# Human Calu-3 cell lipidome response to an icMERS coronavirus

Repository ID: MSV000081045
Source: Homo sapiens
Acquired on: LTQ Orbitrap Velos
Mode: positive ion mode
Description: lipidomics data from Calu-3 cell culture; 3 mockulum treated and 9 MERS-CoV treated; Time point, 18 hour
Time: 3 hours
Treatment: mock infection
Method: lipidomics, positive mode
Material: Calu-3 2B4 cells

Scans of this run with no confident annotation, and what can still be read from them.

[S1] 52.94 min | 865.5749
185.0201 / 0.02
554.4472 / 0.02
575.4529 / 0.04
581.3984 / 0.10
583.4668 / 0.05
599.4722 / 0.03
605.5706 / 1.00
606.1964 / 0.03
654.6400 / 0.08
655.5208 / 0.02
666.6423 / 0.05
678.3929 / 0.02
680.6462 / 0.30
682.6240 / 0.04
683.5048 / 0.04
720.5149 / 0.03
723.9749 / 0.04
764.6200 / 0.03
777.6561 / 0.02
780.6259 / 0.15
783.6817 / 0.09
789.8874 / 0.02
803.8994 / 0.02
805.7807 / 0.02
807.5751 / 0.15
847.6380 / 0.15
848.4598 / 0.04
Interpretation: Tentative composition C45H86O13P+. Another ion of the same compound would help confirm this.

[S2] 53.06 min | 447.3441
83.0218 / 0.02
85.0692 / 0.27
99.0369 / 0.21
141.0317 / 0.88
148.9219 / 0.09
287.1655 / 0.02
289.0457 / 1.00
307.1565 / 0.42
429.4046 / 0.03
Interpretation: Tentative composition C28H47O4+. A better scan would help confirm this. Some main peaks are unassigned, so the spectrum may be mixed.

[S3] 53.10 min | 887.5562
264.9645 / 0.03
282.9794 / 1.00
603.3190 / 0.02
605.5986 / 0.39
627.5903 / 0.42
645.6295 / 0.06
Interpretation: Tentative composition C45H85NaO13P+. A better scan would help confirm this.

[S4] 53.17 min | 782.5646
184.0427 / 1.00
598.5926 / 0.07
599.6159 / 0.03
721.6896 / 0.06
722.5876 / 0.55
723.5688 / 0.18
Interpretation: Tentative composition C44H81NO8P+. A better scan would help confirm this.
Fragment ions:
m/z 598.5926 C41H76NO+ (loss of C3H5O7P)
m/z 723.5688 C43H80O6P+ (loss of CHNO2)

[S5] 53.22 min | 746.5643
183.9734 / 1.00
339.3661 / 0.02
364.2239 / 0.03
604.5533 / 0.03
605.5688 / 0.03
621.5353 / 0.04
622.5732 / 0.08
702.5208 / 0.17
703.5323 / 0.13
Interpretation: Tentative composition C41H81NO8P+. A better scan would help confirm this. Some main peaks are unassigned, so the spectrum may be mixed.

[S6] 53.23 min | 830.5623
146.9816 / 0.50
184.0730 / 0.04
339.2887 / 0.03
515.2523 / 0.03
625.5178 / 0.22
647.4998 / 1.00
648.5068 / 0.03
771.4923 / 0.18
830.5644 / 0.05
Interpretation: Likely formula C46H82NO8P ([M+Na]+, ion C46H82NNaO8P+).
Fragment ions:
m/z 146.9816 C2H5NaO4P+
m/z 771.4923 C43H73NaO8P+ (loss of C3H9N)
m/z 830.5644 C46H82NNaO8P+ (precursor)

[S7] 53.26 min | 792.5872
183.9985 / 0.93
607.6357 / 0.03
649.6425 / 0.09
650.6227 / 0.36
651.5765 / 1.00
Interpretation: Tentative composition C46H83NO7P+.

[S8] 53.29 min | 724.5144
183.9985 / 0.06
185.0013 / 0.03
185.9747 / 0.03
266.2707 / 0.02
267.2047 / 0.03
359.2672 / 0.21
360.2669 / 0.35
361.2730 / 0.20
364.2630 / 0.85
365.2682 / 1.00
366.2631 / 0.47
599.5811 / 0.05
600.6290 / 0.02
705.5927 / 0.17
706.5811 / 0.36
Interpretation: Tentative composition C41H73NO7P+. What was isolated is the M+2 isotope of that ion.

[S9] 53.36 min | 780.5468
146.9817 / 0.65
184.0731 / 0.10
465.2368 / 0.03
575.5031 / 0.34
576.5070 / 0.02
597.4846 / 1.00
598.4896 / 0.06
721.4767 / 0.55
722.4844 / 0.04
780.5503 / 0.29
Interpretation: Likely formula C42H80NO8P ([M+Na]+, ion C42H80NNaO8P+).
Fragment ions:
m/z 146.9817 C2H5NaO4P+
m/z 575.5031 C37H67O4+
m/z 721.4767 C39H71NaO8P+ (loss of C3H9N)
m/z 780.5503 C42H80NNaO8P+ (precursor)

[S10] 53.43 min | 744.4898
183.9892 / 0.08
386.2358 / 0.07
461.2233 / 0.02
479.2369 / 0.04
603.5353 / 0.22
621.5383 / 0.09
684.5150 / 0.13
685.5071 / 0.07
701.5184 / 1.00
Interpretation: Composition C41H72NNaO7P+; not identified further. A better scan would help confirm this.

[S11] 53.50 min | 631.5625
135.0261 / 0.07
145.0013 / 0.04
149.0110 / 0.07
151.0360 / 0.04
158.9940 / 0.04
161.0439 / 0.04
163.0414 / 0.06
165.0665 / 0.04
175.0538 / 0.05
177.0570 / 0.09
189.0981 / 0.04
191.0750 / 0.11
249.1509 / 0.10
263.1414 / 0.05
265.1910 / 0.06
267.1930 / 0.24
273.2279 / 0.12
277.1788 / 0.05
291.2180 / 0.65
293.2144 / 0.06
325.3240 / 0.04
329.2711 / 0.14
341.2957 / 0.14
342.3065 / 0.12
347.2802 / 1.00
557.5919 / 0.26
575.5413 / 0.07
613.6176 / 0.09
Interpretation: Composition C41H75O4+; not identified further. A better scan would help confirm this. Some main peaks are unassigned, so the spectrum may be mixed.

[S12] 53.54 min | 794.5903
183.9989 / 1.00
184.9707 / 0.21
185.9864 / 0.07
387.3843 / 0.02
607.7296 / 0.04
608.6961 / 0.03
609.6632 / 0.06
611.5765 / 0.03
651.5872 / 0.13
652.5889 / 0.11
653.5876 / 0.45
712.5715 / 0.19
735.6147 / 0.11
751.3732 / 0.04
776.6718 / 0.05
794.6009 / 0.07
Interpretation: Tentative composition C42H85NO10P+. A better scan would help confirm this.

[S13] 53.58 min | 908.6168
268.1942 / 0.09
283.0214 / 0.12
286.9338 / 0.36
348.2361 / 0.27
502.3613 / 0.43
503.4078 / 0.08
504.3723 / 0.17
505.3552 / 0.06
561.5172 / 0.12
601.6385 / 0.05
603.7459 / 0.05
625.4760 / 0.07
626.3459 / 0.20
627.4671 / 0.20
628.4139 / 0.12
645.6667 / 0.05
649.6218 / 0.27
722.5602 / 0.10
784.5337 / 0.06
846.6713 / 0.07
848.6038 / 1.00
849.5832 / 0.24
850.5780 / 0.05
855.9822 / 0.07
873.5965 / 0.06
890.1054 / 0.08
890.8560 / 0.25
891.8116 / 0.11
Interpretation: Tentative composition C47H91NO13P+. A better scan would help confirm this.

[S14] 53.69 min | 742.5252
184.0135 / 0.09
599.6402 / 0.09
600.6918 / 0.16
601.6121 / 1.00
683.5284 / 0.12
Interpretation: Composition C41H75NO8P+; not identified further. What was isolated is the M+2 isotope of that ion.

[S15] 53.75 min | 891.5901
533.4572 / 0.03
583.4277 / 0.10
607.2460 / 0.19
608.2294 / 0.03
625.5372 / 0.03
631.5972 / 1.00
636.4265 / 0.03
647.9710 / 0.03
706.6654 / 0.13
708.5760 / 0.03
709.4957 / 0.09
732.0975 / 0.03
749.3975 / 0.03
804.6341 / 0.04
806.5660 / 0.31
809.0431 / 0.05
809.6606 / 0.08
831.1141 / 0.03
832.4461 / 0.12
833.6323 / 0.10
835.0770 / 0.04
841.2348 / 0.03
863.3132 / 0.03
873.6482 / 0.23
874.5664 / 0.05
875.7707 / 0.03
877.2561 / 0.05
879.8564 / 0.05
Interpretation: Tentative composition C47H88O13P+. Another ion of the same compound would help confirm this.

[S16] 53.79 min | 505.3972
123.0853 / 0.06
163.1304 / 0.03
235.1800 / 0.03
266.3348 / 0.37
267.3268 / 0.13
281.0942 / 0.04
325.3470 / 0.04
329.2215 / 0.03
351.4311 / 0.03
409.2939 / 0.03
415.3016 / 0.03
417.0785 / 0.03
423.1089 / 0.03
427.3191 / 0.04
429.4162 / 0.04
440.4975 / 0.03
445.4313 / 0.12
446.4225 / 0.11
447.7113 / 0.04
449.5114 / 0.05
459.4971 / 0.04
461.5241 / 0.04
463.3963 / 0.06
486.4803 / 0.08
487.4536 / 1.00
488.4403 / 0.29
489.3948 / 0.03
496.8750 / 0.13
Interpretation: Tentative composition C30H53N2O4+. A better scan would help confirm this.

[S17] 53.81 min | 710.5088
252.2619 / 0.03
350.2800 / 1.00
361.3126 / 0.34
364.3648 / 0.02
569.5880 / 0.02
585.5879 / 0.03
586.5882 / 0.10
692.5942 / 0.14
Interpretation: Tentative composition C40H73NO7P+. A better scan would help confirm this.
Fragment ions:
m/z 350.2800 C18H41NO3P+

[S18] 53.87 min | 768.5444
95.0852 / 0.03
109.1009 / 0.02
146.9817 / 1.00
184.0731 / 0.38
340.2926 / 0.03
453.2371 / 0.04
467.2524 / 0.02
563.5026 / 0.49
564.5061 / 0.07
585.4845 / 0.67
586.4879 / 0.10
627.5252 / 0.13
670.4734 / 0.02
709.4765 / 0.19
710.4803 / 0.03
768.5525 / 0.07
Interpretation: Tentative composition C41H80NNaO8P+.
Fragment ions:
m/z 146.9817 C2H5NaO4P+
m/z 709.4765 C38H71NaO8P+ (loss of C3H9N)
m/z 768.5525 C41H80NNaO8P+ (precursor)

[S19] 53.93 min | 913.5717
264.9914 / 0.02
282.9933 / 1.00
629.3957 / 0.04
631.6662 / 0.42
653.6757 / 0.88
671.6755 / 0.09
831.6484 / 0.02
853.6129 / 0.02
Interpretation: Tentative composition C47H87NaO13P+. A better scan would help confirm this. Some main peaks are unassigned, so the spectrum may be mixed.
